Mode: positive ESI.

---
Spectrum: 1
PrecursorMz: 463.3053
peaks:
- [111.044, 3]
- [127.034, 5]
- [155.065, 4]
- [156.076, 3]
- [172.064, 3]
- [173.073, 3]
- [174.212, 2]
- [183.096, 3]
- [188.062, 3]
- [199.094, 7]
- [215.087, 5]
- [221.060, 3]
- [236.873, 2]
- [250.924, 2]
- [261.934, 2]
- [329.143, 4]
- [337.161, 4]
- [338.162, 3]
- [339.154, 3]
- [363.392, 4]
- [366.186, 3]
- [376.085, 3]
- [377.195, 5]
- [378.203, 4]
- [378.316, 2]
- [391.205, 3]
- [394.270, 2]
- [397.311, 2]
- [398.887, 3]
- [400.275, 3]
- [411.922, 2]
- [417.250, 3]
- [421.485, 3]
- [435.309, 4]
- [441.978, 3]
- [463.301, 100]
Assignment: Likely C=CC(=C)CCC1(C)C(C)CC(OC)C23C(=CC(OC(=O)C(C)CC)CC12)C(OC)OC3O (C27H42O6, [M+H]+). Eluted at 609 s.

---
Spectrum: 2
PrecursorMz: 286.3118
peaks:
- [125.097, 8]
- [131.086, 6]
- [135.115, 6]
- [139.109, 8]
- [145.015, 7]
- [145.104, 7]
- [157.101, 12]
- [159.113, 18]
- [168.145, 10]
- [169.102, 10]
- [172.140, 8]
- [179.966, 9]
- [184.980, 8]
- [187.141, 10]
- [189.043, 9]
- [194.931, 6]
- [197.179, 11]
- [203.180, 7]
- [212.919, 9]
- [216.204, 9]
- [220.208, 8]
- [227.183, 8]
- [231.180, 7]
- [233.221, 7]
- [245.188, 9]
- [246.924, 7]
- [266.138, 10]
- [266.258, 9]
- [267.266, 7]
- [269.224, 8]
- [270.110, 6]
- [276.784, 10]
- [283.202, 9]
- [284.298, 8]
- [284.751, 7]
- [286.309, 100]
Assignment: Best ion formula, uncertain: C18H40NO+. This scan alone may not settle the call. Eluted at 612 s.

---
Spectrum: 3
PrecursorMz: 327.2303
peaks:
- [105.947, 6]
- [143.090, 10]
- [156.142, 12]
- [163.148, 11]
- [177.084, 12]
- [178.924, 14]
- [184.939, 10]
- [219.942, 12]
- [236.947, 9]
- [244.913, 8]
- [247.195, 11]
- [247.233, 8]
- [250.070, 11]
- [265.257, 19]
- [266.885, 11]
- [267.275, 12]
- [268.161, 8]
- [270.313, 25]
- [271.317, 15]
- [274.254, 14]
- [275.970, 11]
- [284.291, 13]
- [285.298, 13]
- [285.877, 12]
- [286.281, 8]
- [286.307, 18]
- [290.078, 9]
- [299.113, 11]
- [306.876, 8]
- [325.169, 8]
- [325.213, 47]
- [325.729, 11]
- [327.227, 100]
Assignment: Best ion formula, uncertain: C20H32NaO2+. This ion alone may not settle the call. Much of the strong signal is not assigned to this ion. Eluted at 615 s.

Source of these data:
Source given for the study: mixed oral bacterial isolates
Acquired on: maXis
Material: biofilm extract
Project: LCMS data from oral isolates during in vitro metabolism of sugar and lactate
